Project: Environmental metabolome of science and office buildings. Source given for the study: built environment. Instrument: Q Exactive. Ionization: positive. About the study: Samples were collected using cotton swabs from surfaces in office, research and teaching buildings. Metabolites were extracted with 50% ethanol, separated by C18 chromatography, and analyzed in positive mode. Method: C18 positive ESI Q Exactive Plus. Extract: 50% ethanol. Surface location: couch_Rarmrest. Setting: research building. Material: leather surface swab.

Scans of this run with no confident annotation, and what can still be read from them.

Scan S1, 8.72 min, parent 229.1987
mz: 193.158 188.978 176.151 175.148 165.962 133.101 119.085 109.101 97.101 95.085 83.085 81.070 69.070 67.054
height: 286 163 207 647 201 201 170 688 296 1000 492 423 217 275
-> The ion is C13H26NO2+. The selected precursor is its M+1 isotope peak. Confidence 0.97.

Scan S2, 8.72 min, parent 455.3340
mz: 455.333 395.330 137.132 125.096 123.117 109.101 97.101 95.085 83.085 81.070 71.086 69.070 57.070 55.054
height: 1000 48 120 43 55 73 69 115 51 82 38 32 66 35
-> Tentative composition C24H48NaO6+. Another ion of the same compound would help confirm this. Confidence 0.63.
Fragment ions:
- m/z 455.333 C24H48NaO6+ (precursor)
- m/z 137.132 C10H17+
- m/z 125.096 C8H13O+
- m/z 123.117 C9H15+
- m/z 109.101 C8H13+
- m/z 97.101 C7H13+
- m/z 95.085 C7H11+
- m/z 83.085 C6H11+
- m/z 81.070 C6H9+
- m/z 71.086 C5H11+
- m/z 69.070 C5H9+
- m/z 57.070 C4H9+
- m/z 55.054 C4H7+

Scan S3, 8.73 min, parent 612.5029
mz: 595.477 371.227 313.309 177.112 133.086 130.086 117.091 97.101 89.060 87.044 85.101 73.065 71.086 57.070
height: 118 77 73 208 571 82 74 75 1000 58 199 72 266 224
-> [M+NH4]+ of C32H66O9; a weak lead is CCCCCCCCCCCCCCCCOCCOCCOCCOCCOCCOCCOCCOCCO or something close to it. Likely class: Organooxygen compounds. Confidence 0.68.
Fragment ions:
- m/z 595.477 C32H67O9+ loss of NH3
- m/z 371.227 C16H35O9+
- m/z 313.309 C20H41O2+
- m/z 117.091 C6H13O2+
- m/z 97.101 C7H13+
- m/z 87.044 C4H7O2+
- m/z 85.101 C6H13+
- m/z 73.065 C4H9O+
- m/z 71.086 C5H11+
- m/z 57.070 C4H9+
Ranked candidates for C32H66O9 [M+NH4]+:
- CCCCCCCCCCCCCCCCOCCOCCOCCOCCOCCOCCOCCOCCO (0.68)
- something else (0.32)

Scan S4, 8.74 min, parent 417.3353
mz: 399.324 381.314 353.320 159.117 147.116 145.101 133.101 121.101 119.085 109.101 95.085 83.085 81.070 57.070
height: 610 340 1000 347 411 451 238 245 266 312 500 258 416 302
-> Likely formula C27H44O3 ([M+H]+, ion C27H45O3+). Confidence 0.88.
Fragment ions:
- m/z 399.324 C27H43O2+ loss of H2O
- m/z 381.314 C27H41O+ loss of 2 H2O
- m/z 353.320 C26H41+ loss of CH2O2 + H2O
- m/z 159.117 C12H15+
- m/z 147.116 C11H15+
- m/z 145.101 C11H13+
- m/z 133.101 C10H13+
- m/z 121.101 C9H13+
- m/z 119.085 C9H11+
- m/z 109.101 C8H13+
- m/z 95.085 C7H11+
- m/z 83.085 C6H11+
- m/z 81.070 C6H9+
- m/z 57.070 C4H9+

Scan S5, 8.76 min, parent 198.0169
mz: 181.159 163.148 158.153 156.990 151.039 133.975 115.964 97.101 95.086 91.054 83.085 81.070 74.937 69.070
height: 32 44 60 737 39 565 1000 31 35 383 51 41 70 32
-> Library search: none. No formula scored well.

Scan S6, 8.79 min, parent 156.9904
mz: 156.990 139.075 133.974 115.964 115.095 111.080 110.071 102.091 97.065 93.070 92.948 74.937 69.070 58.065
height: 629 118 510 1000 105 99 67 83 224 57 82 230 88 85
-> Reads as inorganic or metal-containing ion. A better scan would help confirm this. Confidence 0.78.

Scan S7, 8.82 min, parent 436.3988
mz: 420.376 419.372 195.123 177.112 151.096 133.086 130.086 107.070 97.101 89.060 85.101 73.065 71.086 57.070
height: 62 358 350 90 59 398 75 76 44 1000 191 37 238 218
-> Likely 2-[2-[2-(2-hexadecoxyethoxy)ethoxy]ethoxy]ethanol, CCCCCCCCCCCCCCCCOCCOCCOCCOCCO or a close isomer (C24H50O5, [M+NH4]+). Likely class: Organooxygen compounds. Confidence 0.71.
Fragment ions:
- m/z 419.372 C24H51O5+ loss of NH3
- m/z 195.123 C8H19O5+
- m/z 151.096 C6H15O4+
- m/z 107.070 C4H11O3+
- m/z 97.101 C7H13+
- m/z 85.101 C6H13+
- m/z 71.086 C5H11+
- m/z 57.070 C4H9+
Ranked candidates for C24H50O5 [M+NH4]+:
- 2-[2-[2-(2-hexadecoxyethoxy)ethoxy]ethoxy]ethanol, CCCCCCCCCCCCCCCCOCCOCCOCCOCCO (0.71)
- something else (0.29)

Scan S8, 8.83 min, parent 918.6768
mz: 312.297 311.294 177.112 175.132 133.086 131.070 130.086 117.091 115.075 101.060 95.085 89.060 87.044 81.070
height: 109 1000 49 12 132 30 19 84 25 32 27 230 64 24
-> Likely CCCCCCCCCCCCCCCCCC(=O)OCCOCCOCCOCCOCCOCCOCCOCCOCCOCCOCCOCCOCCOCCO or a close isomer (C46H92O16, [M+NH4]+). Likely class: Fatty Acyls. Confidence 0.70.
Fragment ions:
- m/z 311.294 C20H39O2+
- m/z 177.112 C8H17O4+
- m/z 133.086 C6H13O3+
- m/z 117.091 C6H13O2+
- m/z 89.060 C4H9O2+
- m/z 87.044 C4H7O2+
Ranked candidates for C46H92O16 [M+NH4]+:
- CCCCCCCCCCCCCCCCCC(=O)OCCOCCOCCOCCOCCOCCOCCOCCOCCOCCOCCOCCOCCOCCO (0.70)
- something else (0.30)

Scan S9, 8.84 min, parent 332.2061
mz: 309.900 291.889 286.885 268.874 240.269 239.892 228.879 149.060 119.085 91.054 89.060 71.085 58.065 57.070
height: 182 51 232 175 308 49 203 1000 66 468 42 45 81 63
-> Tentative composition C16H30NO6+. The call may need more than this one scan. Confidence 0.70.
Fragment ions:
- m/z 149.060 C9H9O2+
- m/z 119.085 C9H11+
- m/z 91.054 C7H7+
- m/z 89.060 C4H9O2+
- m/z 71.085 C5H11+
- m/z 58.065 C3H8N+
- m/z 57.070 C4H9+

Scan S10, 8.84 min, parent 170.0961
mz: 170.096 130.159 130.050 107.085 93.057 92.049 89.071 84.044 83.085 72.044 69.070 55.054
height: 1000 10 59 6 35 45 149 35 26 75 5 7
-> The ion is C12H12N+. Possibly formed in the source.

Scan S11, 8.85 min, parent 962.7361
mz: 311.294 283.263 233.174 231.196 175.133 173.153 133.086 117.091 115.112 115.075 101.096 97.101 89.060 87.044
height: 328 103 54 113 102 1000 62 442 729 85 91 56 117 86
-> Tentative composition C49H104NO16+. Confidence 0.50.
Fragment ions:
- m/z 311.294 C20H39O2+
- m/z 283.263 C18H35O2+
- m/z 233.174 C12H25O4+
- m/z 231.196 C13H27O3+
- m/z 175.133 C9H19O3+
- m/z 173.153 C10H21O2+
- m/z 133.086 C6H13O3+
- m/z 117.091 C6H13O2+
- m/z 115.112 C7H15O+
- m/z 115.075 C6H11O2+
- m/z 101.096 C6H13O+
- m/z 97.101 C7H13+
- m/z 89.060 C4H9O2+
- m/z 87.044 C4H7O2+
Ranked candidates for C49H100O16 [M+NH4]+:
- CCCCOCC(C)OCC(C)OCC(C)OCC(C)OCC(C)OCC(C)OCC(C)OCC(C)OCC(C)OCC(C)OCC(C)OCC(C)OCC(C)OCC(C)OCC(C)O (in silico) (0.13)
- something else (0.87)

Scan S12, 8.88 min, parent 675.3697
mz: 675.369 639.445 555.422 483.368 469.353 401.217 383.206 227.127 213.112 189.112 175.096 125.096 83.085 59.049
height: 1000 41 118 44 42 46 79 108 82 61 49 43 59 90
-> Tentative composition C33H51N6O9+. The call may need more than this one scan. Confidence 0.68.
Fragment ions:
- m/z 675.369 C33H51N6O9+ (precursor)
- m/z 383.206 C20H31O7+
- m/z 227.127 C12H19O4+
- m/z 213.112 C11H17O4+
- m/z 189.112 C9H17O4+
- m/z 175.096 C8H15O4+
- m/z 125.096 C8H13O+
- m/z 83.085 C6H11+
- m/z 59.049 C3H7O+

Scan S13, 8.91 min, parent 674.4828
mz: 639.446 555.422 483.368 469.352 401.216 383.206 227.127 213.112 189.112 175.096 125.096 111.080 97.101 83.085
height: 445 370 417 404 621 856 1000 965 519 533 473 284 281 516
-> Tentative composition C36H68NO10+.
Fragment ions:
- m/z 639.446 C36H63O9+ loss of H2O + NH3
- m/z 483.368 C28H51O6+
- m/z 469.352 C27H49O6+
- m/z 401.216 C20H33O8+
- m/z 227.127 C12H19O4+
- m/z 213.112 C11H17O4+
- m/z 189.112 C9H17O4+
- m/z 175.096 C8H15O4+
- m/z 125.096 C8H13O+
- m/z 111.080 C7H11O+
- m/z 97.101 C7H13+
- m/z 83.085 C6H11+

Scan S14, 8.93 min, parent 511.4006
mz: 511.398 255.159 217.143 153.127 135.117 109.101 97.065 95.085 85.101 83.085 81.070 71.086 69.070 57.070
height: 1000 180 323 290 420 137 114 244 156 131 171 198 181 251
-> Tentative composition C30H55O6+. Confidence 0.69.
Fragment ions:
- m/z 511.398 C30H55O6+ (precursor)
- m/z 255.159 C14H23O4+
- m/z 217.143 C11H21O4+
- m/z 153.127 C10H17O+
- m/z 135.117 C10H15+
- m/z 109.101 C8H13+
- m/z 97.065 C6H9O+
- m/z 95.085 C7H11+
- m/z 85.101 C6H13+
- m/z 83.085 C6H11+
- m/z 81.070 C6H9+
- m/z 71.086 C5H11+
- m/z 69.070 C5H9+
- m/z 57.070 C4H9+

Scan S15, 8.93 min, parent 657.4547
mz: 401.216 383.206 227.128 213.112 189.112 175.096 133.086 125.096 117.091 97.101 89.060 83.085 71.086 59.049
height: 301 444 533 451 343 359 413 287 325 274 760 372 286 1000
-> Tentative composition C36H65O10+.
Fragment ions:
- m/z 401.216 C20H33O8+
- m/z 383.206 C20H31O7+
- m/z 227.128 C12H19O4+
- m/z 213.112 C11H17O4+
- m/z 189.112 C9H17O4+
- m/z 175.096 C8H15O4+
- m/z 125.096 C8H13O+
- m/z 117.091 C6H13O2+
- m/z 97.101 C7H13+
- m/z 83.085 C6H11+
- m/z 71.086 C5H11+
- m/z 59.049 C3H7O+
